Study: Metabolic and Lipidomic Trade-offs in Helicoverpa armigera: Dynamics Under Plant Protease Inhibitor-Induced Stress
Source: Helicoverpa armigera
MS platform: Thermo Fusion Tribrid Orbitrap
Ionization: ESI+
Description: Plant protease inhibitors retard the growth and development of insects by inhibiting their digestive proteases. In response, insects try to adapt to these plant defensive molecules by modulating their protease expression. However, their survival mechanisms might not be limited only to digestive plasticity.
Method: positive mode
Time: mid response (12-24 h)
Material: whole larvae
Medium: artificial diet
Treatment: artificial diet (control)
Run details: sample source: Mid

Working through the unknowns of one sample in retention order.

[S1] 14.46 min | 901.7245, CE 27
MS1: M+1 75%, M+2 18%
peaks = [(81.0695, 0.02, "C6H9+"), (95.0850, 0.02, "C7H11+"), (303.2271, 0.01, "C18H32NaO2+"), (599.4994, 0.15), (601.5070, 0.02), (602.5092, 0.03), (603.5121, 0.03, "C42H67O2+"), (604.5150, 0.01), (621.4811, 0.33, "C39H66NaO4+"), (901.7194, 1.00, "C57H98NaO6+ precursor")]
Annotation: Best ion formula, uncertain: C57H98NaO6+.

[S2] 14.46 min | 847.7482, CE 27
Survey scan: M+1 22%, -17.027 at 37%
peaks = [(81.0695, 0.17, "C6H9+"), (95.0850, 0.19, "C7H11+"), (109.1006, 0.12, "C8H13+"), (547.4667, 0.17, "C30H63N2O6+"), (548.4715, 0.55), (549.4749, 1.00), (550.4780, 0.76, "C34H64NO4+"), (600.5024, 0.18), (601.5058, 0.45), (602.5095, 0.42, "C38H68NO4+")]
Annotation: Ion formula C52H99N2O6+; adduct and structure open. Another ion of the same compound would help confirm this.

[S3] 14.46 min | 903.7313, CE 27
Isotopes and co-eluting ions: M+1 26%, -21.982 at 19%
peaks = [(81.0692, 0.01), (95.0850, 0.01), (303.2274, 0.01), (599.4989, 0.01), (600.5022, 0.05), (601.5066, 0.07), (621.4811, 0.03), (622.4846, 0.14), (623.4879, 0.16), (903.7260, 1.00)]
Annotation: Ion formula C57H98NaO6+; adduct and structure open. The selected precursor is its M+2 isotope peak.

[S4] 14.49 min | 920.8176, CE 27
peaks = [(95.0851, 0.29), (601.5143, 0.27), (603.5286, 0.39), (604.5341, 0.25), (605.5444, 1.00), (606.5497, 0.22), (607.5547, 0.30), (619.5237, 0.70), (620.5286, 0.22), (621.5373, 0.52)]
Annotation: Best ion formula, uncertain: C57H108NO7+. The selected precursor is its M+2 isotope peak.

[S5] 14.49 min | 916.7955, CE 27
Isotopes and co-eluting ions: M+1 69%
peaks = [(81.0695, 0.22, "C6H9+"), (95.0851, 0.27, "C7H11+"), (109.1006, 0.22, "C8H13+"), (279.2299, 0.22, "C18H31O2+"), (599.4995, 0.23, "C39H67O4+"), (601.5152, 0.76, "C39H69O4+"), (603.5308, 1.00, "C39H71O4+"), (615.4940, 0.20, "C39H67O5+"), (617.5099, 0.87, "C39H69O5+"), (619.5256, 0.40, "C39H71O5+")]
Annotation: Best ion formula, uncertain: C57H106NO7+.

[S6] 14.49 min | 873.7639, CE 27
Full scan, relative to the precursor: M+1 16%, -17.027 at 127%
peaks = [(81.0695, 0.25, "C6H9+"), (95.0851, 0.26, "C7H11+"), (574.4871, 0.53), (575.4915, 1.00), (576.4965, 0.99, "C36H66NO4+"), (577.5068, 0.26), (599.4922, 0.33), (600.4985, 0.42), (601.5063, 0.35), (602.5112, 0.33, "C38H68NO4+")]
Annotation: Ion formula C54H101N2O6+; adduct and structure open. Another ion of the same compound would help confirm this.

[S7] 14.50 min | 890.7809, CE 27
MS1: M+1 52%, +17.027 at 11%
peaks = [(81.0695, 0.18, "C6H9+"), (95.0851, 0.27, "C7H11+"), (109.1007, 0.20, "C8H13+"), (261.2196, 0.17, "C18H29O+"), (279.2300, 0.20, "C18H31O2+"), (575.4999, 0.41, "C37H67O4+"), (577.5154, 1.00, "C37H69O4+"), (591.4947, 0.42, "C37H67O5+"), (603.5306, 0.55, "C39H71O4+"), (617.5100, 0.66, "C39H69O5+")]
Annotation: Best ion formula, uncertain: C55H104NO7+.

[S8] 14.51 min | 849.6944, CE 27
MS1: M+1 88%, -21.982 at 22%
peaks = [(547.4689, 0.11), (549.4758, 0.06), (550.4822, 0.08), (551.4900, 0.07), (569.4506, 0.16, "C35H62NaO4+"), (599.5003, 0.04, "C39H67O4+"), (603.5200, 0.05), (604.5245, 0.04), (621.4810, 0.11, "C39H66NaO4+"), (849.6887, 1.00, "C53H94NaO6+ precursor")]
Annotation: Best ion formula, uncertain: C53H94NaO6+.

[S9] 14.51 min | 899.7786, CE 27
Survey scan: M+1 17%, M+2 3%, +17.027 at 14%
peaks = [(81.0695, 0.15, "C6H9+"), (95.0851, 0.16, "C7H11+"), (109.1007, 0.09, "C8H13+"), (123.1162, 0.07, "C9H15+"), (263.2357, 0.08, "C18H31O+"), (264.2386, 0.09), (599.4985, 0.12), (600.5029, 0.54), (601.5064, 1.00), (602.5097, 0.80, "C38H68NO4+")]
Annotation: Best ion formula, uncertain: C56H103N2O6+. Another ion of the same compound would help confirm this.

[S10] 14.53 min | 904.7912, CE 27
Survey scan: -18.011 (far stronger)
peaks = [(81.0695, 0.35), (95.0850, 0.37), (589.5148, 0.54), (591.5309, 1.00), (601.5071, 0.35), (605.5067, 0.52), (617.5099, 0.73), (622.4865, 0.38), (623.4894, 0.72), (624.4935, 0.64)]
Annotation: Small ions: 95.0850 C7H11+, 81.0695 C6H9+. No formula scored well. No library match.

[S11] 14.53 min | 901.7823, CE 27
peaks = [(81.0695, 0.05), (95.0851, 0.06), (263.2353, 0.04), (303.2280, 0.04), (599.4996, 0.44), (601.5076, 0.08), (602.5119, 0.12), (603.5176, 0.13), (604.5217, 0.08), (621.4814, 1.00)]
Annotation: Best ion formula, uncertain: C57H105O7+. Another ion of the same compound would help confirm this. The spectrum may be mixed.

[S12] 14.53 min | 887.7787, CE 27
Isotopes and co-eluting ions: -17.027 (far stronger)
peaks = [(81.0695, 0.18, "C6H9+"), (95.0850, 0.21, "C7H11+"), (109.1005, 0.17, "C8H13+"), (587.4938, 0.22), (588.5020, 0.58), (589.5064, 1.00), (590.5097, 0.71, "C37H68NO4+"), (600.5034, 0.23), (601.5061, 0.39), (602.5110, 0.41, "C38H68NO4+")]
Annotation: Ion formula C55H103N2O6+; adduct and structure open. Another ion of the same compound would help confirm this.

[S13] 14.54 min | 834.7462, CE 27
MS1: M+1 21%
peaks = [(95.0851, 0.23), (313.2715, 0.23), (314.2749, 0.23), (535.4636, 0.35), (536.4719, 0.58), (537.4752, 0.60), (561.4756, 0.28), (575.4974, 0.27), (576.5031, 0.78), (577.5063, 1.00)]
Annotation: Ion formula C52H98NO6+; adduct and structure open. The selected precursor is its M+2 isotope peak.

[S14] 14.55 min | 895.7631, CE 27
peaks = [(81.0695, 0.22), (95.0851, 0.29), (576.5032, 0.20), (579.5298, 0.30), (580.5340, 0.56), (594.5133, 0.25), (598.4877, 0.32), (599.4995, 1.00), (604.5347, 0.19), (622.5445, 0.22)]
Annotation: Small ions: 95.0851 C7H11+, 81.0695 C6H9+. No formula scored well. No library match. The spectrum may be mixed.

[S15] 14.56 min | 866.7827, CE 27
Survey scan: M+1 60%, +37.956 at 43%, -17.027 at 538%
peaks = [(95.0851, 0.15, "C7H11+"), (109.1007, 0.13, "C8H13+"), (313.2706, 0.16), (451.3742, 0.13, "C28H51O4+"), (467.3694, 0.16, "C28H51O5+"), (551.4998, 1.00, "C35H67O4+"), (575.4998, 0.52), (578.5190, 0.20), (579.5233, 0.23), (593.5098, 0.63, "C37H69O5+")]
Annotation: Best ion formula, uncertain: C53H104NO7+.

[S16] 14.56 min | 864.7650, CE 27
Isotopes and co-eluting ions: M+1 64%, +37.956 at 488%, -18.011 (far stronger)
peaks = [(81.0696, 0.03), (95.0851, 0.06, "C7H11+"), (109.1007, 0.05, "C8H13+"), (197.0802, 0.03), (239.2347, 0.04), (265.2517, 0.03), (551.4993, 0.08, "C35H67O4+"), (577.5152, 1.00, "C37H69O4+"), (584.4698, 0.04), (591.4943, 0.11, "C37H67O5+")]
Annotation: Best ion formula, uncertain: C53H102NO7+.

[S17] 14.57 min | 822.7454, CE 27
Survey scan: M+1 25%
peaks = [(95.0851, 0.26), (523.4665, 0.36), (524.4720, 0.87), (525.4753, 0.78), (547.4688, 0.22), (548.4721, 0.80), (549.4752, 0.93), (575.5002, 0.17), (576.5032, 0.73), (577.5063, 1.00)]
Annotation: Ion formula C51H98NO6+; adduct and structure open. The selected precursor is its M+2 isotope peak.

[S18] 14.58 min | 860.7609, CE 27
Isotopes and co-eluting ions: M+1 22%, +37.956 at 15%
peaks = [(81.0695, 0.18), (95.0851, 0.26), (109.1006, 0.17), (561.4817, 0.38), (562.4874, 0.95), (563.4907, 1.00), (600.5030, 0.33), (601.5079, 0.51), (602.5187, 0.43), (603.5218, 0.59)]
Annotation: Ion formula C54H100NO6+; adduct and structure open. The selected precursor is its M+2 isotope peak.

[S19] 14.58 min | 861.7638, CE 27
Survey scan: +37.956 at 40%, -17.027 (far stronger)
peaks = [(81.0695, 0.20, "C6H9+"), (95.0851, 0.25, "C7H11+"), (561.4787, 0.28, "C31H65N2O6+"), (562.4861, 0.61), (563.4911, 1.00), (564.4941, 0.73, "C35H66NO4+"), (601.5073, 0.38), (602.5125, 0.62, "C38H68NO4+"), (603.5215, 0.56), (604.5246, 0.48, "C38H70NO4+")]
Annotation: Best ion formula, uncertain: C53H101N2O6+. Another ion of the same compound would help confirm this.

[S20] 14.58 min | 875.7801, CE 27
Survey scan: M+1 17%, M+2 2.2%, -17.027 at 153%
peaks = [(81.0695, 0.14, "C6H9+"), (95.0851, 0.18, "C7H11+"), (109.1007, 0.11, "C8H13+"), (575.4987, 0.14), (576.5034, 0.56), (577.5069, 1.00), (578.5098, 0.78, "C36H68NO4+"), (600.5036, 0.23), (601.5067, 0.47), (602.5099, 0.43, "C38H68NO4+")]
Annotation: Best ion formula, uncertain: C54H103N2O6+.
Candidates for C54H99NO6 [M+NH4]+, with the chance of each: 0.07 CCCCCC=CCC=CCCCCCCCC(=O)OC(COC(=O)CCCCCCCC=CCCCCCCCN)COC(=O)CCCCCCCCCCCCCCC (in silico); 0.04 CCCCCC=CCC=CCCCCCCCC(=O)OCC(COC(=O)CCCCCCCC=CCCCCCCCN)OC(=O)CCCCCCCCCCCCCCC (in silico); 0.89 other

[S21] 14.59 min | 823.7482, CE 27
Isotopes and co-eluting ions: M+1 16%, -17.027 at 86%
peaks = [(95.0851, 0.34, "C7H11+"), (524.4713, 0.59), (525.4755, 1.00), (526.4787, 0.67, "C32H64NO4+"), (548.4718, 0.55), (549.4751, 0.99), (550.4781, 0.76, "C34H64NO4+"), (576.5035, 0.41), (577.5065, 0.97), (578.5091, 0.91, "C36H68NO4+")]
Annotation: Best ion formula, uncertain: C50H99N2O6+.

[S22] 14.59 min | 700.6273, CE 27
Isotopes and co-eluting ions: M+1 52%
peaks = [(89.0051, 0.15, "C3H5OS+"), (115.0206, 0.30, "C5H7OS+"), (143.0153, 1.00, "C6H7O2S+"), (161.0257, 0.07, "C6H9O3S+"), (413.3056, 0.07)]
Annotation: Best ion formula, uncertain: C42H86NO4S+. Another ion of the same compound would help confirm this.

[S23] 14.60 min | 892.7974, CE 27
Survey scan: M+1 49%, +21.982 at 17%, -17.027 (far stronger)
peaks = [(81.0694, 0.13, "C6H9+"), (95.0850, 0.21, "C7H11+"), (109.1006, 0.14, "C8H13+"), (575.4993, 0.27, "C37H67O4+"), (577.5150, 1.00, "C37H69O4+"), (579.5300, 0.23, "C37H71O4+"), (591.4943, 0.12, "C37H67O5+"), (593.5098, 0.35, "C37H69O5+"), (601.5148, 0.29), (619.5251, 0.54, "C39H71O5+")]
Annotation: C55H106NO7+; most likely C55H102O7 as [M+NH4]+. No structure assigned. Class: Glycerolipids.

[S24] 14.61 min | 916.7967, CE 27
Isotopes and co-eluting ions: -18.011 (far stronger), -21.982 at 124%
peaks = [(81.0694, 0.23, "C6H9+"), (95.0850, 0.27, "C7H11+"), (109.1005, 0.21, "C8H13+"), (135.1160, 0.19, "C10H15+"), (599.4990, 0.22, "C39H67O4+"), (601.5147, 0.85, "C39H69O4+"), (603.5301, 1.00, "C39H71O4+"), (615.4933, 0.19, "C39H67O5+"), (617.5096, 0.81, "C39H69O5+"), (619.5241, 0.36, "C39H71O5+")]
Annotation: Best ion formula, uncertain: C57H106NO7+.

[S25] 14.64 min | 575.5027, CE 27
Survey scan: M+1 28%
peaks = [(81.0695, 0.21, "C6H9+"), (83.0851, 0.08, "C6H11+"), (85.1008, 0.08, "C6H13+"), (95.0850, 0.29, "C7H11+"), (97.1008, 0.08, "C7H13+"), (109.1006, 0.18, "C8H13+"), (123.1160, 0.13, "C9H15+"), (239.2353, 0.11, "C16H31O+"), (263.2354, 0.09, "C18H31O+"), (575.4996, 1.00, "C37H67O4+ precursor")]
Annotation: Best ion formula, uncertain: C37H67O4+. This spectrum alone may not be enough to confirm it.

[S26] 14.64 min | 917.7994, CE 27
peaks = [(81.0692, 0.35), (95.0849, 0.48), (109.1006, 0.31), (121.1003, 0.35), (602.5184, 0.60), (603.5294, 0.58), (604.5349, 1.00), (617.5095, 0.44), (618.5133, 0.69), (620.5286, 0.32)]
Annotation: Ion formula C57H106NO7+; adduct and structure open. The selected precursor is its M+1 isotope peak.

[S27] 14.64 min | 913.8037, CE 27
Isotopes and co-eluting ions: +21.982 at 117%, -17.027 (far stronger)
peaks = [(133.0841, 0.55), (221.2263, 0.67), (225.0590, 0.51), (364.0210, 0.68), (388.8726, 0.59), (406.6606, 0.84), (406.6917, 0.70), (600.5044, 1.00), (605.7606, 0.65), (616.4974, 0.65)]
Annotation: Ion formula C58H106NO6+; adduct and structure open. The selected precursor is its M+1 isotope peak.

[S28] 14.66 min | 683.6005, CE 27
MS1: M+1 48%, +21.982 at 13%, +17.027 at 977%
peaks = [(89.0051, 0.21, "C3H5OS+"), (115.0206, 0.38, "C5H7OS+"), (143.0152, 1.00, "C6H7O2S+"), (161.0257, 0.07, "C6H9O3S+")]
Annotation: C42H83O4S+; most likely C42H82O4S as [M+H]+. No structure assigned.
Candidates for C42H82O4S [M+H]+, with the chance of each: 0.45 octadecyl 3-(3-octadecoxy-3-oxopropyl)sulfanylpropanoate, CCCCCCCCCCCCCCCCCCOC(=O)CCSCCC(=O)OCCCCCCCCCCCCCCCCCC; 0.04 CC(C)CCCCCCCCCCCCCCCOC(=O)CCSCCC(=O)OCCCCCCCCCCCCCCCC(C)C; 0.51 other

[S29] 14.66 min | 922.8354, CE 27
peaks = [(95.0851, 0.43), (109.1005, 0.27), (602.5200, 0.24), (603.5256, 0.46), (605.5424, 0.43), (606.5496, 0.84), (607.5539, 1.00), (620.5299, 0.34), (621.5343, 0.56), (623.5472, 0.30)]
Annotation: Ion formula C57H110NO7+; adduct and structure open. The selected precursor is its M+2 isotope peak.

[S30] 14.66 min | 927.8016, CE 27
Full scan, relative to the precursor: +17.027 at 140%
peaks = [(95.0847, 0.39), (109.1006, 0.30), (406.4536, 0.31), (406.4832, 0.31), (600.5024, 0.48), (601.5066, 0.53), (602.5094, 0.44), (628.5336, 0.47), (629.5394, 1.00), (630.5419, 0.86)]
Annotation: Ion formula C59H107O7+; adduct and structure open. Another ion of the same compound would help confirm this.
